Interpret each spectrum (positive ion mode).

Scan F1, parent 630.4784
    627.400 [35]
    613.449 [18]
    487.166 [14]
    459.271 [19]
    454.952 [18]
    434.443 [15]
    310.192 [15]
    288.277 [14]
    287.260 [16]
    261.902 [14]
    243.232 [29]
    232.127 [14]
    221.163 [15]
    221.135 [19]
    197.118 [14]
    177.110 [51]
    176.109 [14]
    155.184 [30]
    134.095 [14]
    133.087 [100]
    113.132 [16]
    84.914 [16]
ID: Best ion formula, uncertain: C31H68NO11+. tR 6.4 min.

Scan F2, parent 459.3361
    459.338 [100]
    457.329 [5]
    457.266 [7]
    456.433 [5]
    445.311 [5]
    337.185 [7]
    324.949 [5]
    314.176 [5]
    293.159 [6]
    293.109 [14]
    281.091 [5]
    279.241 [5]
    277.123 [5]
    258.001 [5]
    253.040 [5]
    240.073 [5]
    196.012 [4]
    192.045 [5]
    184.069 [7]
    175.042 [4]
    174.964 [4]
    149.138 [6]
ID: Formula: undetermined. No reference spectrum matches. tR 7.1 min.

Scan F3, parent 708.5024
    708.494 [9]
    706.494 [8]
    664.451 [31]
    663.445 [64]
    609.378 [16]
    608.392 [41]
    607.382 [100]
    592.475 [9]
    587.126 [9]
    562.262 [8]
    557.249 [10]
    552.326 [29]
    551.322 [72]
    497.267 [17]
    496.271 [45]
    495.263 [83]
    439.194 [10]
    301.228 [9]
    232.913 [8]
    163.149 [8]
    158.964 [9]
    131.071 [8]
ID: Losses from the precursor: C2H7N to 663.445. Formula: undetermined. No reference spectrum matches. tR 10.7 min.

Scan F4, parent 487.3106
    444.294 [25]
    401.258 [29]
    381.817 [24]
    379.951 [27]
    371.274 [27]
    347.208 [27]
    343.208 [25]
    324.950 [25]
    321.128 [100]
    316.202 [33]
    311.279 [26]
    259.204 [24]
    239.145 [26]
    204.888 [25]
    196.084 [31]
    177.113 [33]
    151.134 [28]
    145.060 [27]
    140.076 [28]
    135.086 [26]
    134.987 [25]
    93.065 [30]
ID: Losses from the precursor: C6H8O6 to 311.279. Formula: undetermined. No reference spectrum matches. tR 2.6 min.

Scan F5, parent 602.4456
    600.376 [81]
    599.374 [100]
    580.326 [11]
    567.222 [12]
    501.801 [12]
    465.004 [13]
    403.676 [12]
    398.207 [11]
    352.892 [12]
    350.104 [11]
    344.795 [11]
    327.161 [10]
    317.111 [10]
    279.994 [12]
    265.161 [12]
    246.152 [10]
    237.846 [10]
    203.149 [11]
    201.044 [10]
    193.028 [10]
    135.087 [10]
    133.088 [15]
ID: Best ion formula, uncertain: C29H64NO11+. This spectrum alone may not be enough to confirm it. Much of the strong signal is not assigned to this ion. tR 14.2 min.

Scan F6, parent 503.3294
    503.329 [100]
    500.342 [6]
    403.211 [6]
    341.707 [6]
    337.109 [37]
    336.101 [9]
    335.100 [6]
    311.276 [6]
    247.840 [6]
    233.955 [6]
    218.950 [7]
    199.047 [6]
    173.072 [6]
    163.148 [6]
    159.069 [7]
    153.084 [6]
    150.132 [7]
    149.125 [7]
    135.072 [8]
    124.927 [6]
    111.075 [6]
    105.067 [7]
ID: Formula: undetermined. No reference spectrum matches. tR 7.0 min.

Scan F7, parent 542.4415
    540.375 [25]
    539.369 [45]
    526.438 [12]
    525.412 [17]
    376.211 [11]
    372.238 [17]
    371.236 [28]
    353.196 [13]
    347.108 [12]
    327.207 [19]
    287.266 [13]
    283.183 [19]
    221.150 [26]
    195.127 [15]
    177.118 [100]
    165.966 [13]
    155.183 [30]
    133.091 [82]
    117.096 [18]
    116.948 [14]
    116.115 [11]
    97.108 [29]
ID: Losses from the precursor: NH3 to 525.412. Formula: undetermined. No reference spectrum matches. tR 14.4 min.

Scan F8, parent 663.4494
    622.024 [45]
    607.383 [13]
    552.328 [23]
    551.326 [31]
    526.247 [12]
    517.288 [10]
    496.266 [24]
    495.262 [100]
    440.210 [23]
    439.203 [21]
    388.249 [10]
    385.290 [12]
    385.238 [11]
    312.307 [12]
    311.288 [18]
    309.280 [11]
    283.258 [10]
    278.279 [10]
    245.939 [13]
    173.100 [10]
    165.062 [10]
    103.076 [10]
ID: Ion C42H64O4P+, likely [M+H]+ of C42H63O4P; structure open. tR 10.9 min.

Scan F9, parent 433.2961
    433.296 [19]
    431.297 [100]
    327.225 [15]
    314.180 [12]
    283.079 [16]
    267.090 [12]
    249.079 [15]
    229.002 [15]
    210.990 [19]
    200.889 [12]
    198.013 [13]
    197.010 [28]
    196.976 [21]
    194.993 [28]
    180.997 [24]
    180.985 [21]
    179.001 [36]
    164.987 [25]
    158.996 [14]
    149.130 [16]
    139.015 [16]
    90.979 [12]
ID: Formula: undetermined. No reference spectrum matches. tR 10.8 min.

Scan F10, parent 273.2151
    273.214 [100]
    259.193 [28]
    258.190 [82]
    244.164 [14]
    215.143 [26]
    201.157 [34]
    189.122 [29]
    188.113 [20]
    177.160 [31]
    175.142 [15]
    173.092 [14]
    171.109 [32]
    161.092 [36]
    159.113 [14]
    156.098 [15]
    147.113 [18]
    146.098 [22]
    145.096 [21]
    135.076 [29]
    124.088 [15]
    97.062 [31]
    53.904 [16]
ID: Formula: undetermined. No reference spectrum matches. tR 6.7 min.

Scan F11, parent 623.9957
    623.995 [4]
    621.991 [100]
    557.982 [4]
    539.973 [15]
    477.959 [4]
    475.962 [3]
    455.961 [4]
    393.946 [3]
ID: Reads as inorganic or metal-containing ion. (p = 0.80). tR 3.0 min.

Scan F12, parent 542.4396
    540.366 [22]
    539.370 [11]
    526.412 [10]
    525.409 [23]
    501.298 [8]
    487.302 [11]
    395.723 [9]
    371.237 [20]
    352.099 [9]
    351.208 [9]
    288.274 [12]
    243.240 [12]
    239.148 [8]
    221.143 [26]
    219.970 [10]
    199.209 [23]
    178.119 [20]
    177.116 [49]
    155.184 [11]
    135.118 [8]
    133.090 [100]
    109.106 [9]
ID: Best ion formula, uncertain: C31H60NO6+. tR 10.4 min.

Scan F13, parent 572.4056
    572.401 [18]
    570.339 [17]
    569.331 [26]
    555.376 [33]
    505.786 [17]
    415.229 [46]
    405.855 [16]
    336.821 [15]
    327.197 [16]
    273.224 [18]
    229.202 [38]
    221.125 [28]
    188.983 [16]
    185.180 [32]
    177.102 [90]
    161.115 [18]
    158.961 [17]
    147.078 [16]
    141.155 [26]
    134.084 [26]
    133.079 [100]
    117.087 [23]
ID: Losses from the precursor: NH3 to 555.376. Formula: undetermined. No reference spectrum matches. tR 14.3 min.

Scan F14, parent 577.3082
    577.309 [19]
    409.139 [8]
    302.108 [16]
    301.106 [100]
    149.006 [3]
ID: Ranked ion formulas (unconfirmed): C28H46N2NaO9+ (83% of fragment height). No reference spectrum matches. tR 2.5 min.

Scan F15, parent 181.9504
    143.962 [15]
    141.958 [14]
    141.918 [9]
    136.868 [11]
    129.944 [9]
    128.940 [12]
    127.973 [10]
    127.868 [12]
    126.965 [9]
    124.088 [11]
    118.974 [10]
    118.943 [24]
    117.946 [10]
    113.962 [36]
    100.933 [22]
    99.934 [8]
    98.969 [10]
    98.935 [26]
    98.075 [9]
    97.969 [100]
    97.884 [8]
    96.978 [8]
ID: Reads as inorganic or metal-containing ion. A better scan would help confirm this. (p = 0.78). tR 3.6 min.

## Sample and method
Acquired on: maXis
Study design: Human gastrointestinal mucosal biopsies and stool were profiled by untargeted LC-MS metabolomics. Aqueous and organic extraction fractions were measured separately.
Sample metadata: run type: blank; method: organic extract, maXis
Data set: Human dataset
